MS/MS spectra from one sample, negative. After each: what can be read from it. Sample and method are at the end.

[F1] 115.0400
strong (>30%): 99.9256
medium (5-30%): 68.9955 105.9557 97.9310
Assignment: The ion is C5H7O3-. This scan alone may not settle the call. Some main peaks are unassigned, so the spectrum may be mixed. Elutes at 3.1 min. CE 57.

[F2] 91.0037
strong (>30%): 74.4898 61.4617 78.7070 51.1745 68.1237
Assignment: Best ion formula, uncertain: C2H3O4-. This scan alone may not settle the call. Some main peaks are unassigned, so the spectrum may be mixed. Elutes at 3.1 min. CE 57.

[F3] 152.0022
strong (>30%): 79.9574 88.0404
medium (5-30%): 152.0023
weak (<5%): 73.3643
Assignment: Likely formula C3H7NO4S ([M-H]-, ion C3H6NO4S-). Confidence 0.99. Elutes at 3.1 min. CE 57.
Chance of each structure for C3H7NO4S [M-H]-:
  0.22 2-amino-1-oxopropane-1-sulfonic acid, CC(N)C(=O)S(=O)(=O)O
  0.11 dimethylamino(oxo)methanesulfonic acid, CN(C)C(=O)S(=O)(=O)O
  0.06 2-(methylamino)-2-oxoethanesulfonic acid, CNC(=O)CS(=O)(=O)O
  0.61 none of these

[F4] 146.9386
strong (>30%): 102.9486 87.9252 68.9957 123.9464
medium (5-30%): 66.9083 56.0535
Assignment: Likely iron adduct ion: FeC2H3O4-. Confidence 0.96. Elutes at 3.1 min. CE 57.

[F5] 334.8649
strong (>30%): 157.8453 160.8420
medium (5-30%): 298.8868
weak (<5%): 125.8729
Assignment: Reads as inorganic or metal-containing ion. Confidence 0.80. Elutes at 3.1 min. CE 57.

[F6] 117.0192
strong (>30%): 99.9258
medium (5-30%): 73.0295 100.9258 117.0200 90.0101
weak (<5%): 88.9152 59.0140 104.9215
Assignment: Main product ions: 73.0295 C3H5O2-, 59.0140 C2H3O2-. Likely formula C4H6O4 ([M-H]-, ion C4H5O4-). The spectrum may be mixed. Elutes at 3.2 min. CE 57.

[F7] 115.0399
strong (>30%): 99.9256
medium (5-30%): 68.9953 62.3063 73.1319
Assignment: Best ion formula, uncertain: C5H7O3-. Some main peaks are unassigned, so the spectrum may be mixed. Elutes at 3.2 min. CE 57.

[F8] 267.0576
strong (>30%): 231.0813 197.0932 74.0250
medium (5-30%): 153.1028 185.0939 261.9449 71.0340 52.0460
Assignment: Precursor loses HCl to 231.0813. Best ion formula, uncertain: C9H16ClN2O3S-. Confidence 0.58. Elutes at 3.2 min. CE 57.

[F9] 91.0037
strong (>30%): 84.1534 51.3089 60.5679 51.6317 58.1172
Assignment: Best ion formula, uncertain: C2H3O4-. This scan alone may not settle the call. Some main peaks are unassigned, so the spectrum may be mixed. Elutes at 3.2 min. CE 57.

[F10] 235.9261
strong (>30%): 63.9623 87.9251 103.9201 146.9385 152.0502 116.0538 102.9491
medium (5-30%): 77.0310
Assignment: Reads as inorganic or metal-containing ion. Confidence 0.80. Elutes at 3.2 min. CE 57.

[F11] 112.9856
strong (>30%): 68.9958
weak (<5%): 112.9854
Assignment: Precursor loses CO2 to 68.9958. Best ion formula, uncertain: C2H2NaO4-. Another ion of the same compound would help confirm this. Confidence 0.75. Elutes at 3.2 min. CE 57.

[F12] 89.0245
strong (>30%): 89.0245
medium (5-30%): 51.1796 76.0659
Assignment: The ion is C3H5O3-. This scan alone may not settle the call. Elutes at 3.2 min. CE 57.

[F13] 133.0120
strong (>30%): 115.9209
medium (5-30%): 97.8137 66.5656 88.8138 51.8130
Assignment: Reads as inorganic or metal-containing ion. This scan alone may not settle the call. Confidence 0.78. Elutes at 3.2 min. CE 57.

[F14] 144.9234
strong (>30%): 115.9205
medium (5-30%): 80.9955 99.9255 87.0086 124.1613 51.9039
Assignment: Likely iron adduct ion: FeC2HO4-. This scan alone may not settle the call. Confidence 0.94. Elutes at 3.2 min. CE 57.

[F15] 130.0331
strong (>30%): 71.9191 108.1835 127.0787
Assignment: Best ion formula, uncertain: C5H8NOS-. May be an in-source fragment. Some main peaks are unassigned, so the spectrum may be mixed. Elutes at 3.2 min. CE 57.

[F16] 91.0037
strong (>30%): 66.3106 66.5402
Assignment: Best ion formula, uncertain: C2H3O4-. This scan alone may not settle the call. Some main peaks are unassigned, so the spectrum may be mixed. Elutes at 3.2 min. CE 57.

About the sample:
Sample origin: Homo sapiens; Rickettsia parkeri
Acquired on: Thermo Q Exactive HF hybrid Orbitrap
Treatment: Rickettsia parkeri infection
Strain: A549
Material: A549 cells
Time: 4 days
Sample metadata: genotype: Rickettsia parkeri & human
Data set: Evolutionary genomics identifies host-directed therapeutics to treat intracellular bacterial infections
